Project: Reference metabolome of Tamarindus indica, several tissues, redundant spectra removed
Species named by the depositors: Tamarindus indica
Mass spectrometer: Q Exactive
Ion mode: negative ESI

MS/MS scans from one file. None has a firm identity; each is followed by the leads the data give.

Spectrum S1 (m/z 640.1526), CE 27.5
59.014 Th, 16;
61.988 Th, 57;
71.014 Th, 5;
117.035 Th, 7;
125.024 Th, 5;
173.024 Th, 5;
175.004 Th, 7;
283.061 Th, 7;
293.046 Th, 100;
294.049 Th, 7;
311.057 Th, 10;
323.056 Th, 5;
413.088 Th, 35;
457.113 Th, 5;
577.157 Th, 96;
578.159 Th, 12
Small ions: 125.024 C6H5O3-, 59.014 C2H3O2-. No formula scored well. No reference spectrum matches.

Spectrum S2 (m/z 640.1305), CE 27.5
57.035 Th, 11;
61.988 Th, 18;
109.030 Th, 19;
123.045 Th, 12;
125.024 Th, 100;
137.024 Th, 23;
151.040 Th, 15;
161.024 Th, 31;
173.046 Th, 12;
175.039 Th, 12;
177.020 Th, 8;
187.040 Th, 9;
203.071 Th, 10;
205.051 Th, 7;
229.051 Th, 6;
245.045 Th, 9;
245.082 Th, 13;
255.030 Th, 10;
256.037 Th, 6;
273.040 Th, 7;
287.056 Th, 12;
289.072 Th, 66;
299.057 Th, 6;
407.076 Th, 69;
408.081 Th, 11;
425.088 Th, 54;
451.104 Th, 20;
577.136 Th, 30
Best ion formula, uncertain: C30H26NO15-. (p = 0.77).
Peaks:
57.035 = C3H5O-
109.030 = C6H5O2-
123.045 = C7H7O2-
125.024 = C6H5O3-
137.024 = C7H5O3-
151.040 = C8H7O3-
161.024 = C9H5O3-
173.046 = C7H9O5-
175.039 = C10H7O3-
177.020 = C9H5O4-
187.040 = C11H7O3-
203.071 = C12H11O3-
205.051 = C11H9O4-
229.051 = C13H9O4-
245.045 = C13H9O5-
245.082 = C14H13O4-
273.040 = C14H9O6-
287.056 = C15H11O6-
289.072 = C15H13O6-
299.057 = C16H11O6-
425.088 = C22H17O9-
451.104 = C24H19O9-

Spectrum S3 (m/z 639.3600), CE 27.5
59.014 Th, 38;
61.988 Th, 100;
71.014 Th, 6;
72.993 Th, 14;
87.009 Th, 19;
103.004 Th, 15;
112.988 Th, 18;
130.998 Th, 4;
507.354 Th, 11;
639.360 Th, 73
Small ions: 103.004 C3H3O4-, 87.009 C3H3O3-, 72.993 C2HO3-, 71.014 C3H3O2-, 59.014 C2H3O2-. Ranked ion formulas (unconfirmed): C31H51N4O10- (100% of fragment height). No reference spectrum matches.
